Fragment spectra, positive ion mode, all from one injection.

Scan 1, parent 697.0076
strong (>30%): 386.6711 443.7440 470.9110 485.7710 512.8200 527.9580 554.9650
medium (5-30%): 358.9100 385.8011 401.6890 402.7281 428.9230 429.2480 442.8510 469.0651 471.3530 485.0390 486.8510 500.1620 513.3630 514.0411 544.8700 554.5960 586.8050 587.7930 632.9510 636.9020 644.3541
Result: Reads as inorganic or metal-containing ion. (p = 0.65). Retention 1477 s.

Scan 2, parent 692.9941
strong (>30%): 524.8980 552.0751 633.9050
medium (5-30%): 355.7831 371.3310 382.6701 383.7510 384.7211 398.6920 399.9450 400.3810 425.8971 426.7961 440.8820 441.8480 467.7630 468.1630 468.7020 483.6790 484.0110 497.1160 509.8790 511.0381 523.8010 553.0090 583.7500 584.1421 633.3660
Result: Reads as inorganic or metal-containing ion. (p = 0.65). Retention 1477 s.

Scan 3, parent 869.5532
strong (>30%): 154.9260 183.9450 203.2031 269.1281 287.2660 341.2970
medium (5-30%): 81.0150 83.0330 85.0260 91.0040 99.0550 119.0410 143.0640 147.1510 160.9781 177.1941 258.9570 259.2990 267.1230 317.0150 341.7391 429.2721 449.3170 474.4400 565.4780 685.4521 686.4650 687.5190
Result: A weak lead: PI 38:4, C47H83O13P, [M+H-H2O]+. Some main peaks are unassigned, so the spectrum may be mixed. Retention 1477 s.

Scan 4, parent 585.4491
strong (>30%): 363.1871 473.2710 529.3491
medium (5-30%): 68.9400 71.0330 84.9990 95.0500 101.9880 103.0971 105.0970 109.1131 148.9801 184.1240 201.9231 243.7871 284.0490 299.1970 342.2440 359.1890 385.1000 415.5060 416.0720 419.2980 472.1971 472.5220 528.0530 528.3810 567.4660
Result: No confident match or formula. Retention 1478 s.

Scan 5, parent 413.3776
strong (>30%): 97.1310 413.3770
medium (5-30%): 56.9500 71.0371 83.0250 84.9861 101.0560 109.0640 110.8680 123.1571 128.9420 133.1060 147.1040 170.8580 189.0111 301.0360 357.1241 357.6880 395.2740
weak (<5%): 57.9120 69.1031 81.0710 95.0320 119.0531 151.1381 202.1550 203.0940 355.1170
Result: Best ion formula, uncertain: C29H49O+. Retention 1479 s.

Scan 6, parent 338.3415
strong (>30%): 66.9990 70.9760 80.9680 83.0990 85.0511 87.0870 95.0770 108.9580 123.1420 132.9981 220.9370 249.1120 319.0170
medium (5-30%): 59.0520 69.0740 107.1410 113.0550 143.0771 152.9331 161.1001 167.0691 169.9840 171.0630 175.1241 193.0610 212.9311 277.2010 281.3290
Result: Unassigned. Retention 1480 s.

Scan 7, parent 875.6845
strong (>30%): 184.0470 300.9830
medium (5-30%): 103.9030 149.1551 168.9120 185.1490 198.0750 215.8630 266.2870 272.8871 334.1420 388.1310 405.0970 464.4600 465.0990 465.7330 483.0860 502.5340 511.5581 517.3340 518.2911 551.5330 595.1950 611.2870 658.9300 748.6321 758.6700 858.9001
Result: Best ion formula, uncertain: C48H96N2O9P+. This scan alone may not settle the call. Retention 1480 s.

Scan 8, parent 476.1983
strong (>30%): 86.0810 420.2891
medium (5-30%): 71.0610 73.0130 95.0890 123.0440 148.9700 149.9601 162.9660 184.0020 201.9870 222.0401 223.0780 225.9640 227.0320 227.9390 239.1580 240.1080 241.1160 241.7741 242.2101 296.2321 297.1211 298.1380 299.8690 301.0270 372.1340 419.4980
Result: No confident match or formula. Retention 1480 s.

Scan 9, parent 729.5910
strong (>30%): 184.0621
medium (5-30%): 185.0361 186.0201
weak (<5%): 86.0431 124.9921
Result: Best ion formula, uncertain: C41H82N2O6P+. This scan alone may not settle the call. (p = 0.57). Retention 1480 s.
Assigned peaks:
184.0621 = C11H8N2O+•
185.0361 = C8H10O3P+

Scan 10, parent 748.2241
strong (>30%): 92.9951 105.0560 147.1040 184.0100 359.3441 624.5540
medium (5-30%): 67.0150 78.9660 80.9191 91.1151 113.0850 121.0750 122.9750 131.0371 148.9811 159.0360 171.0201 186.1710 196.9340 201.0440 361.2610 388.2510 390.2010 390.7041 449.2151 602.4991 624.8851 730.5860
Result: Unknown. Retention 1484 s.

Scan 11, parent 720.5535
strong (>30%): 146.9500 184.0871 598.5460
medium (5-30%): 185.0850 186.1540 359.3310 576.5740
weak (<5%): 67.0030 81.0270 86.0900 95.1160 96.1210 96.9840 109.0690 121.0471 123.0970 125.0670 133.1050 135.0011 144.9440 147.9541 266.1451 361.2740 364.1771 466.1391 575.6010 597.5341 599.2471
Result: Best ion formula, uncertain: C39H79NO8P+. Retention 1490 s.

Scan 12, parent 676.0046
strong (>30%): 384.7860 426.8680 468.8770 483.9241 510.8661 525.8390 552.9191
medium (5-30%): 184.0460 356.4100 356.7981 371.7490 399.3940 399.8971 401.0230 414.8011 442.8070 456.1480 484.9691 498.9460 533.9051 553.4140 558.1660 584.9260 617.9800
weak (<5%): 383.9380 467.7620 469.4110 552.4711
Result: Reads as inorganic or metal-containing ion. (p = 0.65). Retention 1492 s.

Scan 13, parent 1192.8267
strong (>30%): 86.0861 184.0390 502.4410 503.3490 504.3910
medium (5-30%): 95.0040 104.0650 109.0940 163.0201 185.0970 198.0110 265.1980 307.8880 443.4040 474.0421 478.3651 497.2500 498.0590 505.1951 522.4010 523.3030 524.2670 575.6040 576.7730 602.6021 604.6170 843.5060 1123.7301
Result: Best ion formula, uncertain: C60H110N11O13+. (p = 0.55). Retention 1492 s.
Assigned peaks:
184.0390 = C11H6NO2+
265.1980 = C9H25N6O3+

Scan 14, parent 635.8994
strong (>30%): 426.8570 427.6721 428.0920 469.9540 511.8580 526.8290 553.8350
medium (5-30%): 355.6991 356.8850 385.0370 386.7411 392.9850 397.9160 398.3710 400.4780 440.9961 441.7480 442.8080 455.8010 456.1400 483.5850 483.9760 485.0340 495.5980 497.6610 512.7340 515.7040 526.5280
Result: Reads as inorganic or metal-containing ion. (p = 0.65). Retention 1496 s.

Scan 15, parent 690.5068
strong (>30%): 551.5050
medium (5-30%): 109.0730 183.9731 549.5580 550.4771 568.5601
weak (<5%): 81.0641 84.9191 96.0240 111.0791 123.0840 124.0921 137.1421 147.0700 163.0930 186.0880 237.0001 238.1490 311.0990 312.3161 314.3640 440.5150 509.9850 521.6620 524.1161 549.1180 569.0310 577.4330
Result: Ion formula C37H73NO8P+; adduct and structure open. This scan alone may not settle the call. Retention 1497 s.

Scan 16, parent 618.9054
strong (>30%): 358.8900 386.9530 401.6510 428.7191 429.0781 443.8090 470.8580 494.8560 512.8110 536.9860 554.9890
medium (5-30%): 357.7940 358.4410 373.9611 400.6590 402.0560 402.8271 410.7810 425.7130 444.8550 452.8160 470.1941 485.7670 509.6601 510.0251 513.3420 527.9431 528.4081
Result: Reads as inorganic or metal-containing ion. (p = 0.65). Retention 1498 s.

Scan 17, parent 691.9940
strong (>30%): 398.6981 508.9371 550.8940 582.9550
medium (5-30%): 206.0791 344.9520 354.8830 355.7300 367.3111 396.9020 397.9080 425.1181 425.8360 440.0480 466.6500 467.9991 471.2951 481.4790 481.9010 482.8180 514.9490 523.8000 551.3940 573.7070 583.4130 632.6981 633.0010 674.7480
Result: Reads as inorganic or metal-containing ion. (p = 0.65). Retention 1498 s.

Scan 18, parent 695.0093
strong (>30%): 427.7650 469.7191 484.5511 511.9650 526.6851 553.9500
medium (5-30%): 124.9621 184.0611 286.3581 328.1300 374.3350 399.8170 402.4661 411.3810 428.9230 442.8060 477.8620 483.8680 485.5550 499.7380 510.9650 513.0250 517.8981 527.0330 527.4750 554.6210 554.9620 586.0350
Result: Reads as inorganic or metal-containing ion. (p = 0.65). Retention 1498 s.

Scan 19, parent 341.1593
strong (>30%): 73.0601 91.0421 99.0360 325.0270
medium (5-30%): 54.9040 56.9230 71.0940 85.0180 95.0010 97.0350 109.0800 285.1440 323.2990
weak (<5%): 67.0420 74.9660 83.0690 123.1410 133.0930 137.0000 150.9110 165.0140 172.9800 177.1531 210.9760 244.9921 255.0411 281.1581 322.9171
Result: Best ion formula, uncertain: C17H25O7+. This ion alone may not settle the call. Some main peaks are unassigned, so the spectrum may be mixed. Retention 1499 s.

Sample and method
Organism: Homo sapiens
Mass spectrometer: Orbitrap Eclipse
This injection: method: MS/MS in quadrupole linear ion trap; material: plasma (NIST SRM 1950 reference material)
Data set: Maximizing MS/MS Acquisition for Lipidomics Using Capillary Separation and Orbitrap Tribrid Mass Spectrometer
Keywords: lipidomics, nanoLC, tribrid instrument
